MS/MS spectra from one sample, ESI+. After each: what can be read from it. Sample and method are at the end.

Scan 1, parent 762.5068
120.9663/12|164.0083/28 "C2H8NNaO4P+"|184.0734/100|
185.0769/24|186.0778/12|304.3579/2|
439.2234/3|599.5031/12|621.4864/30|
719.4659/5 "C39H69NaO8P+"
Annotation: Ion formula probably C41H74NNaO8P+. Class: Glycerophospholipids. Retention 299 s.

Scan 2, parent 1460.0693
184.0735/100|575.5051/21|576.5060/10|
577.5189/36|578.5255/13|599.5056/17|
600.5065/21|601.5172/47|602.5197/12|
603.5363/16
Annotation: The ion is C80H153N2O16P2+. This ion alone may not settle the call. Much of the strong signal is not assigned to this ion. Retention 299 s.

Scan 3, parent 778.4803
86.0969/7 "C5H12N+"|136.9408/4|146.9819/26|
179.9825/28 "C2H8KNO4P+"|184.0734/100|215.2508/5|
573.4888/7 "C37H65O4+"|595.4706/22|719.4659/5|
778.4902/5
Annotation: Probably PE 36:4, C41H74NO8P, as [M+K]+. This ion alone may not settle the call. Retention 300 s.

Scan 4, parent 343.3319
81.0702/3|83.0857/3|95.0859/3|
107.8646/3|235.2431/4 "C17H31+"|240.2323/100 "C15H30NO+"|
245.2278/6|263.2374/12|298.2757/3|
304.3491/19
Annotation: Ion formula probably C20H43N2O2+. Retention 302 s.
Chance of each structure for C20H43N2O2 [M]+: 3-(dodecanoylamino)propyl-(3-hydroxypropyl)-dimethylazanium, CCCCCCCCCCCC(=O)NCCC[N+](C)(C)CCCO: 0.30; none of these: 0.70

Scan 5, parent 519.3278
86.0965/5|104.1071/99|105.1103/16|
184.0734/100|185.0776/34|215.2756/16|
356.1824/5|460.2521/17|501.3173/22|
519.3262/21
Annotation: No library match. No confident formula. Losses from the precursor: H2O to 501.3173. Low-mass fragments fit 104.1071 C5H14NO+, 86.0965 C5H12N+. Retention 349 s.

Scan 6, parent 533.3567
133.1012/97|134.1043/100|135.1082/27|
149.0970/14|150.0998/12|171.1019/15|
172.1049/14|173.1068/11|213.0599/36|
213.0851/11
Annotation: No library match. No confident formula. Low-mass fragments fit 173.1068 C11H13N2+, 171.1019 C9H15O3+, 133.1012 C10H13+. Retention 353 s.

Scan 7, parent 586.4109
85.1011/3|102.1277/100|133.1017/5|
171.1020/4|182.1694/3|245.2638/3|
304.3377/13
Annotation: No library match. Tentative formulas, best first: C35H56NO6+, score 0.68. Under C35H56NO6+: fragments: 133.1017 C10H13+, 102.1277 C6H16N+. Retention 359 s.

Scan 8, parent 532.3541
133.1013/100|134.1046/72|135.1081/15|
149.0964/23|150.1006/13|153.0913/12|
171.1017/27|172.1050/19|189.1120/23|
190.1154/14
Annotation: Ion formula probably C31H48NO6+. The selected precursor is its M+2 isotope peak. Retention 367 s.

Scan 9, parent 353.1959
71.0493/9 "C4H7O+"|85.0286/9 "C4H5O2+"|111.0804/81 "C7H11O+"|
127.0758/10 "C7H11O2+"|133.0498/9 "C5H9O4+"|147.0808/100 "C10H11O+"|
153.0910/34 "C9H13O2+"|165.0915/14 "C10H13O2+"|171.1021/26 "C9H15O3+"|
304.3585/7
Annotation: C19H29O6+; most likely C19H28O6 as [M+H]+. No structure assigned. Retention 367 s.

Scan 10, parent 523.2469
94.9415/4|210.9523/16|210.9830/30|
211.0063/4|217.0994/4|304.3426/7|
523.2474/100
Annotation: Ion formula probably C29H40KO6+. This ion alone may not settle the call. Retention 384 s.

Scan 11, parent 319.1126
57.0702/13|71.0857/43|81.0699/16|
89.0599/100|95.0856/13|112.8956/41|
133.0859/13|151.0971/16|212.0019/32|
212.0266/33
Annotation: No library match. No confident formula. Low-mass fragments fit 133.0859 C6H13O3+, 95.0856 C7H11+, 89.0599 C4H9O2+, 81.0699 C6H9+, 71.0857 C5H11+, 57.0702 C4H9+. Retention 402 s.

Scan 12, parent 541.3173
147.0806/100 "C10H11O+"|153.0909/13 "C9H13O2+"|210.8547/13|
210.8826/65|210.9054/7|212.8090/8|
304.3349/11|304.3718/8|428.5108/6|
429.0847/7
Annotation: Tentatively Ciclesonide, CC(C)C(=O)OCC(=O)C12OC(C3CCCCC3)OC1CC1C3CCC4=CC(=O)C=CC4(C)C3C(O)CC12C (C32H44O7, [M+H]+). Class: Steroids and steroid derivatives. Retention 406 s.
Chance of each structure for C32H44O7 [M+H]+: Ciclesonide, CC(C)C(=O)OCC(=O)C12OC(C3CCCCC3)OC1CC1C3CCC4=CC(=O)C=CC4(C)C3C(O)CC12C: 0.68; none of these: 0.32

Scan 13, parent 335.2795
57.0700/15 "C4H9+"|71.0857/18 "C5H11+"|81.0699/20 "C6H9+"|
85.1013/26 "C6H13+"|89.0598/100|95.0855/16 "C7H11+"|
109.1015/15 "C8H13+"|112.8960/18|133.0858/33|
147.0807/9
Annotation: Tentatively 2-[2-[2-(2-decoxyethoxy)ethoxy]ethoxy]ethanol, CCCCCCCCCCOCCOCCOCCOCCO or a related isomer (C18H38O5, [M+H]+). Class: Organooxygen compounds. Retention 406 s.
Chance of each structure for C18H38O5 [M+H]+: 2-[2-[2-(2-decoxyethoxy)ethoxy]ethoxy]ethanol, CCCCCCCCCCOCCOCCOCCOCCO: 0.38; none of these: 0.62

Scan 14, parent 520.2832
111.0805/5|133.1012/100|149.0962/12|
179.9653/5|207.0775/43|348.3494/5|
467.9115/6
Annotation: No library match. No confident formula. Low-mass fragments fit 149.0962 C10H13O+, 133.1012 C10H13+, 111.0805 C7H11O+. Retention 413 s.

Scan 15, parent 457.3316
57.0701/12 "C4H9+"|112.8953/9|201.1280/8 "C14H17O+"|
257.1904/100 "C18H25O+"|285.2209/29 "C20H29O+"|327.2658/7|
341.2466/13 "C23H33O2+"|430.6889/7
Annotation: Ion formula probably C29H45O4+. Retention 422 s.

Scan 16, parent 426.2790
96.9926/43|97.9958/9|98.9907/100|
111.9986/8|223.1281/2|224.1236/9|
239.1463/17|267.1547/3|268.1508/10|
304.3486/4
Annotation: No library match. Tentative formulas, best first: C22H40N3O3S+, score 0.26. Retention 433 s.

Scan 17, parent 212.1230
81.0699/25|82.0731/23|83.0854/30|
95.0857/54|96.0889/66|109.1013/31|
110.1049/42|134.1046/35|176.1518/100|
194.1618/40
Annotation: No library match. No confident formula. Low-mass fragments fit 109.1013 C8H13+, 95.0857 C7H11+, 83.0854 C6H11+, 81.0699 C6H9+. Retention 434 s.

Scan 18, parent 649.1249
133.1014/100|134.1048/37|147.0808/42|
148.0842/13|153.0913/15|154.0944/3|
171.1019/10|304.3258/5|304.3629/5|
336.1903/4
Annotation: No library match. No confident formula. Low-mass fragments fit 171.1019 C9H15O3+, 133.1014 C10H13+. Retention 434 s.

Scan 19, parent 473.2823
88.1122/38|211.0121/8|211.0367/3|
304.3443/4|305.0940/12 "C16H18O4P+"|319.1083/5 "C17H20O4P+"|
361.1565/57 "C20H26O4P+"|363.1728/4|417.2194/100 "C24H34O4P+"|
473.2833/5 "C28H42O4P+ (precursor)"
Annotation: C28H42O4P+; most likely C28H41O4P as [M+H]+. No structure assigned. Retention 435 s.
Chance of each structure for C28H41O4P [M+H]+: CC(C)(C)c1cc2c(c(C(C)(C)C)c1)OP(=O)(O)Oc1c-2cc(C(C)(C)C)cc1C(C)(C)C: 0.49; CCCc1cc2c(c(C(C)(C)C)c1)OP(=O)(O)Oc1c(cc(CCC)cc1C(C)(C)C)CC2: 0.03; none of these: 0.48

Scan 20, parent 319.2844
57.0702/18 "C4H9+"|71.0857/23 "C5H11+"|85.1012/19 "C6H13+"|
89.0598/100|107.0703/4 "C4H11O3+"|112.8957/11|
114.8933/3|133.0858/18|151.0970/22 "C6H15O4+"|
213.0599/15
Annotation: C18H39O4+; most likely C18H38O4 as [M+H]+. No structure assigned. Class: Organooxygen compounds. Retention 437 s.
Chance of each structure for C18H38O4 [M+H]+: Triethylene Glycol Monododecyl Ether, CCCCCCCCCCCCOCCOCCOCCO: 0.30; none of these: 0.70

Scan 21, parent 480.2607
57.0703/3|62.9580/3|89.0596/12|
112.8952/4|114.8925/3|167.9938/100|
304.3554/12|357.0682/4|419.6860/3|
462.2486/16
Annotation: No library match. Tentative formulas, best first: C26H42NO3S2+, score 0.10. Losses from the precursor: H2O to 462.2486. Low-mass fragments fit 89.0596 C4H9O2+. Retention 445 s.

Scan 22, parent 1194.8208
210.8402/23|219.1745/18 "C15H23O+"|563.2280/100|
619.2924/50|675.3539/59 "C40H51O9+"|729.2933/24 "C41H45O12+"|
731.4174/51 "C44H59O9+"|787.4757/24 "C48H67O9+"|843.5449/16|
899.6037/21 "C56H83O9+"
Annotation: Ion formula probably C73H112NO12+. Retention 450 s.

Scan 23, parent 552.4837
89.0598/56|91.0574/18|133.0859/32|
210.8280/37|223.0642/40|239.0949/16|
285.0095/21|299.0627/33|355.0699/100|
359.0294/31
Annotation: The ion is C30H66NO7+. Much of the strong signal is not assigned to this ion. Retention 450 s.

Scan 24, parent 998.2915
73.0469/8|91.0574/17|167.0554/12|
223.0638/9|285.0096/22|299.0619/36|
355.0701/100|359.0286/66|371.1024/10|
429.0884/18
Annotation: Likely siloxane background ion. Retention 452 s.

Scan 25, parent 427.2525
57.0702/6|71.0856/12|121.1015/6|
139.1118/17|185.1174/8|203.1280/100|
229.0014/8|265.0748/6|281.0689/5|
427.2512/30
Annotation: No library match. Tentative formulas, best first: C23H39O5S+, score 0.10; C19H39O10+, score 0.10. Low-mass fragments fit 139.1118 C9H15O+, 121.1015 C9H13+, 71.0856 C5H11+, 57.0702 C4H9+. Retention 452 s.

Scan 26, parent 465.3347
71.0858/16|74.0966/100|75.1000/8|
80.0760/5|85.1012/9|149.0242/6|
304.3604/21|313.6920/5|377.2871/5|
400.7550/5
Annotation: The ion is C26H50KO4+. This ion alone may not settle the call. Much of the strong signal is not assigned to this ion. Retention 453 s.

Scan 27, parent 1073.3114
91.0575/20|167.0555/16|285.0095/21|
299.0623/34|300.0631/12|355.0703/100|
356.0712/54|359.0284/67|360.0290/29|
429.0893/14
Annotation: Likely siloxane background ion. Retention 453 s.

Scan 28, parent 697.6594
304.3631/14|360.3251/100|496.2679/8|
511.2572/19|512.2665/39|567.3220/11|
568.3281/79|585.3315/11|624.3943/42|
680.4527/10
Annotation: The ion is C44H86N2NaO2+. This ion alone may not settle the call. Much of the strong signal is not assigned to this ion. Retention 453 s.

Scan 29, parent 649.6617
60.0521/3|109.1013/4|232.2735/3|
304.3434/17|312.3259/100 "C20H42NO+"|321.3120/4|
338.3424/13 "C22H44NO+"|362.6642/3|499.0316/4
Annotation: Ion formula probably C42H85N2O2+. Retention 453 s.

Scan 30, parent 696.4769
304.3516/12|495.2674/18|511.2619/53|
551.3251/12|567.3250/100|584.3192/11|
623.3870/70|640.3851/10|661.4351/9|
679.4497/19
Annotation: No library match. Tentative formulas, best first: C49H62NO2+, score 0.17. Losses from the precursor: NH3 to 679.4497. Retention 454 s.

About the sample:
Species: Komagataella phaffii
Acquired on: Q Exactive HF
Preparation in this study: Yeast lipid extract; 2D LC with HILIC (BEH Amide) void volume passed to RP (HSS T3) column; Q Exactive HF, data-dependent MS/MS, positive mode.
Method: 2D HILIC-RP LC-MS/MS, positive mode, Q Exactive HF, data-dependent
Material: yeast cells lipid extract
Project: Komagataella phaffii lipids 2D RP HILIC
